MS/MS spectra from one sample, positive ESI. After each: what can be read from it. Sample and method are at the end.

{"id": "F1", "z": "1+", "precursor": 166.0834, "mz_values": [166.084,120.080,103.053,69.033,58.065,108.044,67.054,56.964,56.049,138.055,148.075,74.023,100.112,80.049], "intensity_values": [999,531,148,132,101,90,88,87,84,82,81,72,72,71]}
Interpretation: Ion formula C7H13NNaO2+; adduct and structure open. Another ion of the same compound would help confirm this. tR 1.2 min.

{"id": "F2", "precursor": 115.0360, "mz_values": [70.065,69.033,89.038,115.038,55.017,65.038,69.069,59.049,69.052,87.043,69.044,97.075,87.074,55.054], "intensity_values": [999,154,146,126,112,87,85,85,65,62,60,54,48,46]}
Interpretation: Fragments with one fitting formula: 69.044 C3H5N2+, 59.049 C3H7O+. tR 1.2 min.

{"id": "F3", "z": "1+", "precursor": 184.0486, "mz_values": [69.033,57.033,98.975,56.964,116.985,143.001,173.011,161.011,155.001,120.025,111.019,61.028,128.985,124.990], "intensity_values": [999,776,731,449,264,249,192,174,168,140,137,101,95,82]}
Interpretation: Fragments with one fitting formula: 61.028 C2H5O2+. tR 1.2 min.

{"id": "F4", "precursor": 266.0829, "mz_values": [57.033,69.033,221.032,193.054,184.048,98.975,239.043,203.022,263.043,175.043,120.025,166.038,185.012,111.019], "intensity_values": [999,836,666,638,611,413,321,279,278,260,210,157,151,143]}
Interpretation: Neutral losses: C6H10O4 to 120.025. Fragments with one fitting formula: 69.033 C4H5O+, 57.033 C3H5O+. tR 1.2 min.

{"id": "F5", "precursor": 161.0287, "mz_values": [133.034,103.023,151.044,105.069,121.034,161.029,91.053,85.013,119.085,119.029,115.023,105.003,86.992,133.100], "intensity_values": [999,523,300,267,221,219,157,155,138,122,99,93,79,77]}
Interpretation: Neutral losses: CO to 133.034. tR 1.2 min.

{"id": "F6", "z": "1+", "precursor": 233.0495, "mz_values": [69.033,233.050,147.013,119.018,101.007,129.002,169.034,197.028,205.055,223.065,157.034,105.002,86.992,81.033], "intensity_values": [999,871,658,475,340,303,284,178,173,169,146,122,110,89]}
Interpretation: Neutral losses: CO to 205.055, 2 H2O to 197.028, CH2O2 + H2O to 169.034, C5H8O4 to 101.007. tR 1.2 min.

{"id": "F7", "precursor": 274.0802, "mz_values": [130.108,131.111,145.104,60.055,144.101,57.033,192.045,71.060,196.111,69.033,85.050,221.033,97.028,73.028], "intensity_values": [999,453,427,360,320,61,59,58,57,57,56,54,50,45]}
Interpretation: Fragments with one fitting formula: 71.060 C3H7N2+, 69.033 C4H5O+, 57.033 C3H5O+. tR 1.2 min.

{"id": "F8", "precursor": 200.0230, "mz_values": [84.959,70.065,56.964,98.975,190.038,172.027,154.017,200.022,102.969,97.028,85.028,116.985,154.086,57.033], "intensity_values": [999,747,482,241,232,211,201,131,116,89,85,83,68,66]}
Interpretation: Likely calcium adduct ion: CaC6H10NO4+. Confidence 0.57. tR 1.2 min.

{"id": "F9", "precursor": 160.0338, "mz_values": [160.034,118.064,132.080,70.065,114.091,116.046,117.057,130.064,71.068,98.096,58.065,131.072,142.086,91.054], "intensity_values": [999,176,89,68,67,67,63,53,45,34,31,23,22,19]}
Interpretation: Not annotated. tR 1.2 min.

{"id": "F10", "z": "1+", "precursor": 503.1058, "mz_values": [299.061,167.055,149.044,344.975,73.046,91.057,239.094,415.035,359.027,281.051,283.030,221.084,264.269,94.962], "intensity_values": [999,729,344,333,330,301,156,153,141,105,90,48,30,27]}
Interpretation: Fragments with one fitting formula: 167.055 C6H7N4O2+, 149.044 C6H5N4O+. tR 1.2 min.

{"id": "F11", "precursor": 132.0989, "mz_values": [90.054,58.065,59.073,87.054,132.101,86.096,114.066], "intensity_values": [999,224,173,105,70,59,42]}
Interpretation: Ion C6H14NO2+, likely [M+H]+ of C6H13NO2; structure open. Confidence 0.87. tR 1.2 min.
Peak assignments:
  58.065 C3H8N+ loss of C3H6O2
  86.096 C5H12N+ loss of CH2O2
  90.054 C3H8NO2+ loss of C3H6
  132.101 C6H14NO2+ (precursor)

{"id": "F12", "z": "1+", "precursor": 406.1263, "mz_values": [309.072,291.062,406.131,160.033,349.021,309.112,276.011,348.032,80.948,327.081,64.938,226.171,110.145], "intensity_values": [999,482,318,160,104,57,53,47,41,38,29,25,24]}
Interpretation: Tentative formulas, best first: C15H24N3O8S+, score 0.10. tR 1.2 min.

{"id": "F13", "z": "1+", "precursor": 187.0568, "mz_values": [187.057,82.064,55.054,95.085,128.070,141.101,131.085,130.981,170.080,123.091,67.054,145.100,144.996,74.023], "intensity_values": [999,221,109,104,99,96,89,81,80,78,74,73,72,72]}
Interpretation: Fragments with one fitting formula: 82.064 C5H8N+, 55.054 C4H7+. tR 1.2 min.

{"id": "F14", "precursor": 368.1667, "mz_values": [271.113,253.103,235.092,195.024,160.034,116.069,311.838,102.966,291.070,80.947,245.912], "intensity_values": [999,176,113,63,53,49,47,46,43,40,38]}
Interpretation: Tentative formulas, best first: C16H27NNaO7+, score 0.27. tR 1.2 min.

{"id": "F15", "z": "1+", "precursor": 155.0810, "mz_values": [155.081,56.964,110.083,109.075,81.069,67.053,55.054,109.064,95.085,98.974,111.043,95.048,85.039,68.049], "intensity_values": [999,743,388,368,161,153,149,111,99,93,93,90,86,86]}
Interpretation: Ion C7H11N2O2+, likely [M+H]+ of C7H10N2O2; structure open. Confidence 0.85. tR 1.2 min.
Peak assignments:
  55.054 C4H7+ loss of C3H4N2O2
  67.053 C5H7+ loss of C2H4N2O2
  68.049 C4H6N+ loss of C3H5NO2
  81.069 C6H9+ loss of CH2N2O2
  85.039 C3H5N2O+ loss of C4H6O
  95.048 C6H7O+ loss of CH4N2O
  109.075 C6H9N2+ loss of CH2O2
  111.043 C6H7O2+ loss of CH4N2
  155.081 C7H11N2O2+ (precursor)

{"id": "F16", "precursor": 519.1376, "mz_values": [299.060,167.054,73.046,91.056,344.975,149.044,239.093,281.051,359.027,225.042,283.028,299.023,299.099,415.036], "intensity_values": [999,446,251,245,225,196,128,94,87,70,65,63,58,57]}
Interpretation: Likely siloxane background ion. Confidence 0.95. tR 1.1 min.

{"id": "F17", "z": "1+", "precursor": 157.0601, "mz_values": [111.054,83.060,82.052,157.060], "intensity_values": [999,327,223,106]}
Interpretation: [M+H]+ of C6H8N2O3, probably O=C(O)C(O)Cc1c[nH]cn1. Confidence 0.81. tR 1.2 min.
Peak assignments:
  83.060 C4H7N2+ from *Cc1c[nH]cn1
  111.054 C5H7N2O+ loss of CH2O2
  157.060 C6H9N2O3+ (precursor)
Chance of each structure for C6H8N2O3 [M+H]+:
  0.81 O=C(O)C(O)Cc1c[nH]cn1
  0.19 not listed

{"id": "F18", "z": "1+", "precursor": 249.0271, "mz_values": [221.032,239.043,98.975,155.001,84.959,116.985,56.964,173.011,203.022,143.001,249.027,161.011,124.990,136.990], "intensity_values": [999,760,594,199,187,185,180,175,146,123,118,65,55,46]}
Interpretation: Likely calcium adduct ion: CaC7H13O7+. Confidence 0.95. tR 1.2 min.

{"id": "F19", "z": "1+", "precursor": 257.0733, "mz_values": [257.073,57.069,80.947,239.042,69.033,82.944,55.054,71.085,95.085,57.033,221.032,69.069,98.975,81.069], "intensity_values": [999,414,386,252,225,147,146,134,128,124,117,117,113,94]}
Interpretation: Ion formula probably C8H14N2NaO6+. Possibly formed in the source. Confidence 0.66. tR 1.2 min.
Peak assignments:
  55.054 C4H7+
  57.033 C3H5O+
  57.069 C4H9+
  69.033 C4H5O+ loss of C4H9N2NaO5
  69.069 C5H9+ loss of C3H5N2NaO6
  71.085 C5H11+ loss of C3H3N2NaO6
  81.069 C6H9+ loss of C2H5N2NaO6
  95.085 C7H11+ loss of CH3N2NaO6
  257.073 C8H14N2NaO6+ (precursor)

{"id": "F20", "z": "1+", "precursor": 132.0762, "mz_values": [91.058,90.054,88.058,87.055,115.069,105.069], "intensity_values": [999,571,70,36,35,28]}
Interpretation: Ion formula C4H10N3O2+; adduct and structure open. Much of the strong signal is not assigned to this ion. tR 1.1 min.

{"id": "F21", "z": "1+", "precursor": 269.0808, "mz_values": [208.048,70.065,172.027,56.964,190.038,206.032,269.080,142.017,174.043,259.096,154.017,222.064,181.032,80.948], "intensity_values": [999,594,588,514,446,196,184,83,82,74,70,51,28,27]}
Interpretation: Likely calcium adduct ion: CaC10H17N2O4+. Confidence 0.62. tR 1.2 min.

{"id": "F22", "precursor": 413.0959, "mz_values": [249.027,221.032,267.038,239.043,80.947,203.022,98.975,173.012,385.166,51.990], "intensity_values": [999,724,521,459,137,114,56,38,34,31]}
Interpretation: Neutral losses: C6H10O4 to 267.038. Tentative formulas, best first: C11H27O12P2+, score 0.34; C12H21N4O10S+, score 0.12. tR 1.2 min.

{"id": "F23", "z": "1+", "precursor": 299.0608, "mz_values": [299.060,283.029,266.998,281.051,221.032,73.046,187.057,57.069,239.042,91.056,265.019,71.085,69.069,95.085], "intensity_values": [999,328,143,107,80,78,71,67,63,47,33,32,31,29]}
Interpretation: Fragments with one fitting formula: 95.085 C7H11+, 71.085 C5H11+, 69.069 C5H9+, 57.069 C4H9+. tR 1.2 min.

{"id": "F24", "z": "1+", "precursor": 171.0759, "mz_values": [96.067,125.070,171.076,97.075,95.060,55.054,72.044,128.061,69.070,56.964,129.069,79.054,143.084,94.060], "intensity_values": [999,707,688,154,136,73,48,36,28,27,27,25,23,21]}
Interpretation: Tentatively 1-methyl-5-imidazolelactic acid, Cn1cncc1CC(O)C(=O)O (C7H10N2O3, [M+H]+). Class: Azoles. Confidence 0.63. tR 1.2 min.
Peak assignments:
  55.054 C4H7+ loss of C3H4N2O3
  72.044 C3H6NO+ loss of C4H5NO2
  95.060 C5H7N2+ loss of C2H4O3
  97.075 C5H9N2+ loss of C2H2O3
  125.070 C6H9N2O+ loss of CH2O2
  171.076 C7H11N2O3+ (precursor)
Chance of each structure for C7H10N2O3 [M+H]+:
  0.63 1-methyl-5-imidazolelactic acid, Cn1cncc1CC(O)C(=O)O
  0.07 2-hydroxy-3-(1-methylimidazol-4-yl)propanoic acid, Cn1cnc(CC(O)C(=O)O)c1
  0.30 not listed

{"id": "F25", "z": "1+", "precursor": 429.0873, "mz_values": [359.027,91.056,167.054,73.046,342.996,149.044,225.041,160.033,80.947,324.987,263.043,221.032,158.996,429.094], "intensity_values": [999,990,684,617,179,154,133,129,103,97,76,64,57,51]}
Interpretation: Likely siloxane background ion. Confidence 0.95. tR 1.2 min.

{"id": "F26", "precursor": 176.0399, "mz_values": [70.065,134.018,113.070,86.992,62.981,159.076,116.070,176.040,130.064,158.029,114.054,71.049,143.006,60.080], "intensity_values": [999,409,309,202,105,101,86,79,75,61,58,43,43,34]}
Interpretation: Fragments with one fitting formula: 130.064 C9H8N+. tR 1.2 min.

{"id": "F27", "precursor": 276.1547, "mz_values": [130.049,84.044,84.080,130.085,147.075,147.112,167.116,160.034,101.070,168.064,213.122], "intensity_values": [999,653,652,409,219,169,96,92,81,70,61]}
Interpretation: Ion formula probably C11H22N3O5+. Class: Carboxylic acids and derivatives. Confidence 0.86. tR 1.1 min.
Peak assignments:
  84.044 C4H6NO+ loss of C7H16N2O4
  84.080 C5H10N+ loss of C6H12N2O5
  101.070 C4H9N2O+ loss of C7H13NO4
  130.049 C5H8NO3+ loss of C6H14N2O2
  130.085 C6H12NO2+ loss of C5H10N2O3
  147.075 C5H11N2O3+ loss of C6H11NO2
  147.112 C6H15N2O2+ loss of C5H7NO3
  160.034 C4H6N3O4+ loss of C7H16O
  167.116 C9H15N2O+ loss of C2H7NO4
  168.064 C8H10NO3+ loss of C3H12N2O2
  213.122 C10H17N2O3+ loss of CH5NO2

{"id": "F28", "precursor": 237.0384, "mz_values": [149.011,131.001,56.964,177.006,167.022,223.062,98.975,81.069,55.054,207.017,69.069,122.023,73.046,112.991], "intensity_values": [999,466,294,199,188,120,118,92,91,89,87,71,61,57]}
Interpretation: Fragments with one fitting formula: 81.069 C6H9+, 69.069 C5H9+, 55.054 C4H7+. tR 1.2 min.

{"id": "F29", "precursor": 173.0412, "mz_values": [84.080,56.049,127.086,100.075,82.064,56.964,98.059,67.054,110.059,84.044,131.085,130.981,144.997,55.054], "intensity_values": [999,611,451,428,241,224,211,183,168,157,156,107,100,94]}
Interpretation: No annotation. tR 1.2 min.

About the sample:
Organism: Homo sapiens
Acquired on: Orbitrap Fusion Lumos
Sample metadata: extract: cold ethanol protein precipitation; material: plasma (NIST RM 8231 suite); method: C18 HSS T3, positive mode; group: suite 1 material B
Project: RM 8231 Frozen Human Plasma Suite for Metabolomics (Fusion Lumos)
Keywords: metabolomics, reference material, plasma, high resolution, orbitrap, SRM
